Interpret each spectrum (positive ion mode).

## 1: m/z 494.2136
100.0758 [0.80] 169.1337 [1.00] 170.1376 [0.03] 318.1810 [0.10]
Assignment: Formula candidates: C23H32N3O9+ 0.18. Losses from the precursor: C6H8O6 to 318.1810. Observed at 1.1 min.

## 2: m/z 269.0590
58.9955 [0.05][C2H3S+] 76.0218 [0.51][C2H6NS+] 81.0700 [0.03] 82.0655 [0.02] 84.0446 [0.06][C4H6NO+] 84.0809 [0.04][C5H10N+] 86.9900 [0.03] 88.0394 [0.14][C3H6NO2+] 94.0652 [0.07][C6H8N+] 95.0489 [0.03] 95.0856 [0.05][C7H11+] 101.0709 [0.03] 105.0005 [0.03] 106.0652 [0.12][C7H8N+] 118.0653 [0.03] 121.0287 [0.02] 121.0760 [0.26][C7H9N2+] 122.0270 [0.16][C3H8NO2S+] 122.0600 [0.08][C7H8NO+] 123.0442 [0.04] 123.0805 [0.05][C8H11O+] 129.0657 [0.03] 130.0501 [0.14][C5H8NO3+] 130.0648 [0.04][C9H8N+] 132.0114 [0.15][C4H6NO2S+] 138.0372 [0.11][C7H8NS+] 147.0763 [0.03] 148.0394 [0.53][C8H6NO2+] 156.0267 [0.04] 162.0373 [0.18][C9H8NS+] 164.1070 [0.10] 180.0114 [0.08][C8H6NO2S+] 223.1441 [0.03] 225.0695 [1.00][C10H13N2O2S+] 226.0726 [0.05] 245.0329 [0.03]
Assignment: Ion C11H13N2O4S+, likely [M+H]+ of C11H12N2O4S; structure open. Likely class: Carboxylic acids and derivatives. Estimated probability 0.87. Observed at 1.2 min.

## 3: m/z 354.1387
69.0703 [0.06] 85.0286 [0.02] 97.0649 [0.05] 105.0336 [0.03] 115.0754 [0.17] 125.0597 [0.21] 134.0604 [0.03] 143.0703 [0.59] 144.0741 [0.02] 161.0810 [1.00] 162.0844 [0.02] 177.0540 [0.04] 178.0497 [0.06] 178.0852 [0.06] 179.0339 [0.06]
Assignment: Formula candidates: C13H24NO10+ 0.80. If C13H24NO10+: assigned ions: 179.0339 C9H7O4+, 178.0497 C9H8NO3+, 161.0810 C7H13O4+, 143.0703 C7H11O3+, 125.0597 C7H9O2+, 115.0754 C6H11O2+, 97.0649 C6H9O+, 69.0703 C5H9+. Observed at 1.2 min.

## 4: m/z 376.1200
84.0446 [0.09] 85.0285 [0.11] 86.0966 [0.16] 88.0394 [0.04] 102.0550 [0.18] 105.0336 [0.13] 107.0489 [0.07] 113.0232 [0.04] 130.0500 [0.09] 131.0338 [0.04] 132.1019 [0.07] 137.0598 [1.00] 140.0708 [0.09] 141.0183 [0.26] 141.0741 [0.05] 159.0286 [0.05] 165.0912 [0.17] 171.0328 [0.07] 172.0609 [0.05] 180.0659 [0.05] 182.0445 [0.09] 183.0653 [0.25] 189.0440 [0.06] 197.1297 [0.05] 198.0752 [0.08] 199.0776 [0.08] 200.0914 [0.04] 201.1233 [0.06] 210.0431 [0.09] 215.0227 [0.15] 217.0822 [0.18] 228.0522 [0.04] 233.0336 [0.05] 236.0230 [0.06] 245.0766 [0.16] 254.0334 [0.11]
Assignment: Low-mass fragments fit 140.0708 C7H10NO2+, 130.0500 C5H8NO3+, 102.0550 C4H8NO2+, 86.0966 C5H12N+, 85.0285 C4H5O2+, 84.0446 C4H6NO+. Possible markers: 86.0966 (leucine or isoleucine immonium). Observed at 1.3 min.

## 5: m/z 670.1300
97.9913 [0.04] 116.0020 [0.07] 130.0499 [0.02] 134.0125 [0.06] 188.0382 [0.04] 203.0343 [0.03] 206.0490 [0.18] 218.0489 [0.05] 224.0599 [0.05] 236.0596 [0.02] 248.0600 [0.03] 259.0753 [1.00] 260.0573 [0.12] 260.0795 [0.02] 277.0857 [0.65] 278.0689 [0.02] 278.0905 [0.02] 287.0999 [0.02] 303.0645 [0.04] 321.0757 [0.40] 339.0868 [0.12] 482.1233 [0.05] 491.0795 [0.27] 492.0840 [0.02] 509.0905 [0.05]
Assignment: Formula candidates: C24H34NO17P2+ 0.11. Observed at 1.4 min.

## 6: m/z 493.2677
70.0655 [0.05][C4H8N+] 86.0966 [0.41][C5H12N+] 116.0707 [1.00][C5H10NO2+] 130.0500 [0.03] 229.1549 [0.83][C11H21N2O3+] 230.1581 [0.04]
Assignment: Best ion formula, uncertain: C24H37N4O7+. Estimated probability 0.66. Observed at 1.5 min.

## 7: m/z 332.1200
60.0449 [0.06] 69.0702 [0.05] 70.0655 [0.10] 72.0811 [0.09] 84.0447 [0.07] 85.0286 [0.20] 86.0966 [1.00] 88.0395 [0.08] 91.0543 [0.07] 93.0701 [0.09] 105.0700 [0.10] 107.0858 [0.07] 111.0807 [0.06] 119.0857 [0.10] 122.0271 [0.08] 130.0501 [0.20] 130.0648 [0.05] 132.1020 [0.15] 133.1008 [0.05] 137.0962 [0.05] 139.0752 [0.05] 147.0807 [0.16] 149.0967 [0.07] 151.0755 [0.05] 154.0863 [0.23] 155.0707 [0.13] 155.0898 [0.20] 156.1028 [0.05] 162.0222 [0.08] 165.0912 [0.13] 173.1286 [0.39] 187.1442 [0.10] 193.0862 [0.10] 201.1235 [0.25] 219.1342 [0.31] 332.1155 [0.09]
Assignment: Low-mass fragments fit 130.0648 C9H8N+, 130.0501 C5H8NO3+, 119.0857 C9H11+, 111.0807 C7H11O+, 107.0858 C8H11+, 105.0700 C8H9+, 93.0701 C7H9+, 91.0543 C7H7+, 88.0395 C3H6NO2+, 86.0966 C5H12N+, 85.0286 C4H5O2+, 84.0447 C4H6NO+, 72.0811 C4H10N+, 70.0655 C4H8N+, 69.0702 C5H9+, 60.0449 C2H6NO+. Possible markers: 86.0966 (leucine or isoleucine immonium). Observed at 1.9 min.

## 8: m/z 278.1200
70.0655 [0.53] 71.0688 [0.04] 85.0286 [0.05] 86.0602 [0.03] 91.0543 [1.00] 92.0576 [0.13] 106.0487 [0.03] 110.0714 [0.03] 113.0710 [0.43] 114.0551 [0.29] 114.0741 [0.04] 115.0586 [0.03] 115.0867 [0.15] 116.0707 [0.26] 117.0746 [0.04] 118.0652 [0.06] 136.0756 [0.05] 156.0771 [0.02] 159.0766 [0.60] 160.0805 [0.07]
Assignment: Low-mass fragments fit 118.0652 C8H8N+, 116.0707 C5H10NO2+, 114.0551 C5H8NO2+, 91.0543 C7H7+, 70.0655 C4H8N+. Possible markers: 91.0543 (benzyl or tropylium), 70.0655 (proline immonium). Observed at 1.9 min.

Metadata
Organism or sample type: Homo sapiens
Instrument: Q Exactive
Material: urine
Clinical group: healthy
Method: C18 positive ESI, Q Exactive
Extract: methanol
Title: Amerindians UrbanizationGradient
